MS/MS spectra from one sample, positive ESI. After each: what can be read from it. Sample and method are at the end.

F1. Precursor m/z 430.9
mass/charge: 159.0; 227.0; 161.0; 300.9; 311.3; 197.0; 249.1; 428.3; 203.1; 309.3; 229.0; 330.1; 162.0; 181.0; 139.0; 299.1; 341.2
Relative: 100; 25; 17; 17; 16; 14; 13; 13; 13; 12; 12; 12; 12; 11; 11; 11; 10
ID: Likely inorganic or metal-containing ion. A better scan would help confirm this. Elutes at 562 s.

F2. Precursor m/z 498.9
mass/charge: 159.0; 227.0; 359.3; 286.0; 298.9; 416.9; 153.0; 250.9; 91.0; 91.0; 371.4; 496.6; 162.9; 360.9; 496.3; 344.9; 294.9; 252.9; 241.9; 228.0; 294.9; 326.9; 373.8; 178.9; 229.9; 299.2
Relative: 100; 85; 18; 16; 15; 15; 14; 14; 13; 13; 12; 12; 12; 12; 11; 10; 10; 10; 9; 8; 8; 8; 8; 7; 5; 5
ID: Likely inorganic or metal-containing ion. A better scan would help confirm this. Elutes at 584 s.

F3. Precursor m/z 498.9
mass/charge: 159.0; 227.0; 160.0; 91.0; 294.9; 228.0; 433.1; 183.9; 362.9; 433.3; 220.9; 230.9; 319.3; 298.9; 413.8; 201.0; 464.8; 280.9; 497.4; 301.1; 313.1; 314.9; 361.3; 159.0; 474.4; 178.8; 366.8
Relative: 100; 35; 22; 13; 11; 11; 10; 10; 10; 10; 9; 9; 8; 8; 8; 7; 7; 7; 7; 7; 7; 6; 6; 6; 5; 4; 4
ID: Likely inorganic or metal-containing ion. A better scan would help confirm this. Elutes at 586 s.

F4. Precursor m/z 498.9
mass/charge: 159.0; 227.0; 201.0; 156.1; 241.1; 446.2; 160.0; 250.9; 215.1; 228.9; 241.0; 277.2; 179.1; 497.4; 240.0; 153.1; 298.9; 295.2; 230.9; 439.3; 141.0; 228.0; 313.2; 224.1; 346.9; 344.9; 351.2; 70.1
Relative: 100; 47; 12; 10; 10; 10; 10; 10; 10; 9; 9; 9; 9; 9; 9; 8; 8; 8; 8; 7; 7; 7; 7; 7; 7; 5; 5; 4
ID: Likely inorganic or metal-containing ion. A better scan would help confirm this. Elutes at 583 s.

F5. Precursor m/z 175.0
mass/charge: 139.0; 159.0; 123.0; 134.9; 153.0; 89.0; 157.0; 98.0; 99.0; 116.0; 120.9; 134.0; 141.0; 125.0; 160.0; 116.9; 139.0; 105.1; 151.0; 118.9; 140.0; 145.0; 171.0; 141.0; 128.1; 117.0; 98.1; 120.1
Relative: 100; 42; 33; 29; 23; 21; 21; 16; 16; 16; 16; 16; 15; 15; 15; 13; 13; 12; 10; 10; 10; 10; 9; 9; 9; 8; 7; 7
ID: Likely inorganic or metal-containing ion. A better scan would help confirm this. Elutes at 209 s.

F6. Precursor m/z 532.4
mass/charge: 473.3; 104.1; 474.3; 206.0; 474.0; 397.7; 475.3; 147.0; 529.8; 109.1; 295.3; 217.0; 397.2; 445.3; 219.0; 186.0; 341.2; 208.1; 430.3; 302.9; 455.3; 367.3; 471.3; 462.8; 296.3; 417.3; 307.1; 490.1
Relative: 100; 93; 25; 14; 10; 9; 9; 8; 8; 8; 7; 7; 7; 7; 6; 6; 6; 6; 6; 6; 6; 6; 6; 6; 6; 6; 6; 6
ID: Ion formula probably C26H56NNaO6P+. A better scan would help confirm this. Elutes at 420 s.

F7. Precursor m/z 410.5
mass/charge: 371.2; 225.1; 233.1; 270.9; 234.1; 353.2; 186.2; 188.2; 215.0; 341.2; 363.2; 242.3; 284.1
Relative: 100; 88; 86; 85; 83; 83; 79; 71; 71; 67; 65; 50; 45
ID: Ion formula probably C28H60N+. A better scan would help confirm this. Elutes at 531 s.

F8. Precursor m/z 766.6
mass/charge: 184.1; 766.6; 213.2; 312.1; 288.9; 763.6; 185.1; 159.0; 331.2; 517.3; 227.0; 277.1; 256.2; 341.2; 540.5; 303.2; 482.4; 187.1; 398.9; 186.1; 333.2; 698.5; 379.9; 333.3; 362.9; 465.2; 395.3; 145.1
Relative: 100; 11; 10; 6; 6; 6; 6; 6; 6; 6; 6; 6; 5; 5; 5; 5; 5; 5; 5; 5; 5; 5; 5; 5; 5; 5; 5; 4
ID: Ion formula probably C44H81NO7P+. A better scan would help confirm this. Elutes at 540 s.

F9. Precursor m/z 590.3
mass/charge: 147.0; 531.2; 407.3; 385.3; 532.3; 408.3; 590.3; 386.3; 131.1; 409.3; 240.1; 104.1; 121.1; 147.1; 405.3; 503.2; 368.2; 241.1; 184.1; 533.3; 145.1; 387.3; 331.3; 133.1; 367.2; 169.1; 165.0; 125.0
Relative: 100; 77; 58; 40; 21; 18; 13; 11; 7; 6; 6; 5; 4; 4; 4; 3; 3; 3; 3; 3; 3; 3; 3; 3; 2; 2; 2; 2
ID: A weak lead: LPC 22:6, C30H50NO7P, [M+Na]+. Elutes at 362 s.

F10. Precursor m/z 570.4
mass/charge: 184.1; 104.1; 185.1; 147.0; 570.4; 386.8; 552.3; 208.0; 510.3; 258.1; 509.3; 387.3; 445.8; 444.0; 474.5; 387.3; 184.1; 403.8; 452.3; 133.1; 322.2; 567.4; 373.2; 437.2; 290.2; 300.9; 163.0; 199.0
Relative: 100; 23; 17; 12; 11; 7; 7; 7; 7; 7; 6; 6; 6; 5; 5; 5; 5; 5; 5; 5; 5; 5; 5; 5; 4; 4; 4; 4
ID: C30H53NO7P+; most likely C30H52NO7P as [M+H]+. No structure assigned. A better scan would help confirm this. Elutes at 374 s.

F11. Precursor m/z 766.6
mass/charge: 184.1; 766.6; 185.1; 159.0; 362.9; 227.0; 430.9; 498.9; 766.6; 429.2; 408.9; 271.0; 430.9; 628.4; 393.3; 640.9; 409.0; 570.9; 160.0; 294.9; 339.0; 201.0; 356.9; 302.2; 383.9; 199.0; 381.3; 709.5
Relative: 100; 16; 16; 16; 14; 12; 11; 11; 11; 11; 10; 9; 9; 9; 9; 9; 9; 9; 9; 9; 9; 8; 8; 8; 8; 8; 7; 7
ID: Ion formula probably C44H81NO7P+. A better scan would help confirm this. Elutes at 553 s.

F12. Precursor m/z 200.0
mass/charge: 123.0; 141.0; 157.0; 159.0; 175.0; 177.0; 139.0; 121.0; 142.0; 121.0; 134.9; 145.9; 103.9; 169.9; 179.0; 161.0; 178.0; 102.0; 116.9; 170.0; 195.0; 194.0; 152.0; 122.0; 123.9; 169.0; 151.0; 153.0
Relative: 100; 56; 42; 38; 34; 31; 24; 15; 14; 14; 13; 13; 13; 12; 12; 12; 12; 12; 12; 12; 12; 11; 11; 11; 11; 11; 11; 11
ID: Likely inorganic or metal-containing ion. A better scan would help confirm this. Elutes at 202 s.

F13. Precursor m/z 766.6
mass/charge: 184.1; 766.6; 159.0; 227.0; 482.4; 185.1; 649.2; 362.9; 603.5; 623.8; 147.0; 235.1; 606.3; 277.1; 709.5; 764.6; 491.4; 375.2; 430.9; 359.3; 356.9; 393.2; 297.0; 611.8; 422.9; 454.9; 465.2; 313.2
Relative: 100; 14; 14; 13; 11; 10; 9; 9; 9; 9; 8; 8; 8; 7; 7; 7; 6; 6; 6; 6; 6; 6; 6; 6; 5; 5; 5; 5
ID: Ion formula probably C44H81NO7P+. A better scan would help confirm this. Elutes at 559 s.

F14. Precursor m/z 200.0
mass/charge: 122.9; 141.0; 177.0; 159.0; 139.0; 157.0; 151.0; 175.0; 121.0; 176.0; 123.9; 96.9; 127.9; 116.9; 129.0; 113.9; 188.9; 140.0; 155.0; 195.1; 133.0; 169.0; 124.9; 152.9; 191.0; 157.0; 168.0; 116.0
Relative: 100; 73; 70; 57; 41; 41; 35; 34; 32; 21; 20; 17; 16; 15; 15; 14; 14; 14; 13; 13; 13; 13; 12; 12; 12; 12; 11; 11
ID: Likely inorganic or metal-containing ion. A better scan would help confirm this. Elutes at 257 s.

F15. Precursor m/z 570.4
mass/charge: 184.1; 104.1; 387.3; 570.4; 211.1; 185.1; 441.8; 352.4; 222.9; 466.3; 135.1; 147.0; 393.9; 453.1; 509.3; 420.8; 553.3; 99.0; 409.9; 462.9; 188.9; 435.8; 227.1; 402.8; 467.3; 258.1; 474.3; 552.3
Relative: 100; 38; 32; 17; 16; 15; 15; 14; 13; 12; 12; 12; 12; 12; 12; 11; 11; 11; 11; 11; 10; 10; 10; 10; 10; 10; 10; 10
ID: The ion is C30H53NO7P+. A better scan would help confirm this. Elutes at 376 s.

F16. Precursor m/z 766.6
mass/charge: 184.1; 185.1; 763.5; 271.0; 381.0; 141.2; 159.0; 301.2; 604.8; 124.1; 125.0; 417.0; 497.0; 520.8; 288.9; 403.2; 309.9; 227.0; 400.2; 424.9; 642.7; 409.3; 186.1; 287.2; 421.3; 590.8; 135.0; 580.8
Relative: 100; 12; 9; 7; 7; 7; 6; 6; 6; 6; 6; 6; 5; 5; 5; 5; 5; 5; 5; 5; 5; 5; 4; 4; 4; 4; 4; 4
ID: A weak lead: SM 38:6;O2, C43H77N2O6P, [M+NH4]+. Elutes at 534 s.

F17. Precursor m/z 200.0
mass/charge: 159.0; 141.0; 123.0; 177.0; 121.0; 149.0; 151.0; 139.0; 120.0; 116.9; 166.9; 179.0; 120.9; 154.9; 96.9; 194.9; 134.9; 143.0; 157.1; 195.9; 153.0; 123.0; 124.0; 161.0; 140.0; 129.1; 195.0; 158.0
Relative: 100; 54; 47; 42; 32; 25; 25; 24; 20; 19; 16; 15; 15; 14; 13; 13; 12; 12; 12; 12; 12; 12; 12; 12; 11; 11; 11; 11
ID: Likely inorganic or metal-containing ion. A better scan would help confirm this. Elutes at 231 s.

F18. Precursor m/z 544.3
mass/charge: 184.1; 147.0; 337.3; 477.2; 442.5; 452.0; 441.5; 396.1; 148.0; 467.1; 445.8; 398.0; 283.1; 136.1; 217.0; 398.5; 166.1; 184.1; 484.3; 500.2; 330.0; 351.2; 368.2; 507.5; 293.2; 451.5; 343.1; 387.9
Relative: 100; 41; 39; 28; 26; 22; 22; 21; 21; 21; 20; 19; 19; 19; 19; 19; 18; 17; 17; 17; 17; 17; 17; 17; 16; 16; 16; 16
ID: Ion formula probably C28H51NO7P+. A better scan would help confirm this. Elutes at 358 s.

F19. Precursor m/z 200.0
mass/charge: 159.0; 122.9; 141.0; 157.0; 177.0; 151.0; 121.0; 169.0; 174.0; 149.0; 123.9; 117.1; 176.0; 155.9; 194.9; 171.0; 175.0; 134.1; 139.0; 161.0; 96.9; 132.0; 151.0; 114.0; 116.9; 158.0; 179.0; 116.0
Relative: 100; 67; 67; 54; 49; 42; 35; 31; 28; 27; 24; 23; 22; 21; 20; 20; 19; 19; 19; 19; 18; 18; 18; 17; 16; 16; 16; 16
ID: Likely inorganic or metal-containing ion. A better scan would help confirm this. Elutes at 254 s.

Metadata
Species: Acropora yongei
Acquired on: maXis
Study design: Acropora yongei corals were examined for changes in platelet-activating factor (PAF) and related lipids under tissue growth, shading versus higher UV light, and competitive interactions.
This injection: extract: 70% methanol; material: coral tissue extract; method: C18 UPLC, positive ESI, maXis Q-TOF
Dataset: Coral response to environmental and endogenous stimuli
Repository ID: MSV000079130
